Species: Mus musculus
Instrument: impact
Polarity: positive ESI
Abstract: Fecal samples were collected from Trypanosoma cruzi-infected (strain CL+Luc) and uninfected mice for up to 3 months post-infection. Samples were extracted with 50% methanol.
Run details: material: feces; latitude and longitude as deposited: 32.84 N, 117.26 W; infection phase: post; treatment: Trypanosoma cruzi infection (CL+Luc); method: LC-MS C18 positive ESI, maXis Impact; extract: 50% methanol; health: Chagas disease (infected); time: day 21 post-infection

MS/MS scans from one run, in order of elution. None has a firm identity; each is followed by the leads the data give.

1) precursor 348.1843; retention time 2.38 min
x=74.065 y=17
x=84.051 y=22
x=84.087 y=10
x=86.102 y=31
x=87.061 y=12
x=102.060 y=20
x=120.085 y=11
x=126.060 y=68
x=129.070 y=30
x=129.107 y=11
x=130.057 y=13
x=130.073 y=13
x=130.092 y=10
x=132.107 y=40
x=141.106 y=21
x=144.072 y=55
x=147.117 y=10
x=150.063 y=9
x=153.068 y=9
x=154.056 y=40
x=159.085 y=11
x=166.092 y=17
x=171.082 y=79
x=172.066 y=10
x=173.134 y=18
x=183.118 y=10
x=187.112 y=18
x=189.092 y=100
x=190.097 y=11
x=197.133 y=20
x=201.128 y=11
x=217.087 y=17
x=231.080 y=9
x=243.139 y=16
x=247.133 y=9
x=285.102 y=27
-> Unassigned.

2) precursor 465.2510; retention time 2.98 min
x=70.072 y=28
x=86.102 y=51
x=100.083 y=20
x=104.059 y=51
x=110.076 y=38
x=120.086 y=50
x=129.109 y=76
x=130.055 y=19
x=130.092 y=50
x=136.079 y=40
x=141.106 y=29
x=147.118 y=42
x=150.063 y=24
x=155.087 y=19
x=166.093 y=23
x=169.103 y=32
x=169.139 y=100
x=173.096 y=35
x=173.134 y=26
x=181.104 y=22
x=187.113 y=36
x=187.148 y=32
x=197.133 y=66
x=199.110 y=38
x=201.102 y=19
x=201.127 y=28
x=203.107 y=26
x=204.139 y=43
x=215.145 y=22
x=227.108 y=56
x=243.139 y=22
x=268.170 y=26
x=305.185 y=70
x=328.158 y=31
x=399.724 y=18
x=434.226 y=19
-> Fragments with one fitting formula: 173.134 C13H17+, 169.103 C13H13+, 155.087 C12H11+, 147.118 C11H15+.

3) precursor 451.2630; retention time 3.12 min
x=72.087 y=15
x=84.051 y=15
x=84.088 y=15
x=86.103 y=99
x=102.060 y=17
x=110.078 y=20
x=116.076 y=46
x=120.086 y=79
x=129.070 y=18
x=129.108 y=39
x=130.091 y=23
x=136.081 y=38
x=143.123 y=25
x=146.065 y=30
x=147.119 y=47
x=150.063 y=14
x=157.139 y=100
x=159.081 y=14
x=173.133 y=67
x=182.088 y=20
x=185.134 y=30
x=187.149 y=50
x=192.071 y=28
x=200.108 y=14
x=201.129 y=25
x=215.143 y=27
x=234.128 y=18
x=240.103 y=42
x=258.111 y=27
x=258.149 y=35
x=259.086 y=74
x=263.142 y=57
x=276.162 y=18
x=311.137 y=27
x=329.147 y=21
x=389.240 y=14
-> Fragments with one fitting formula: 147.119 C11H15+.
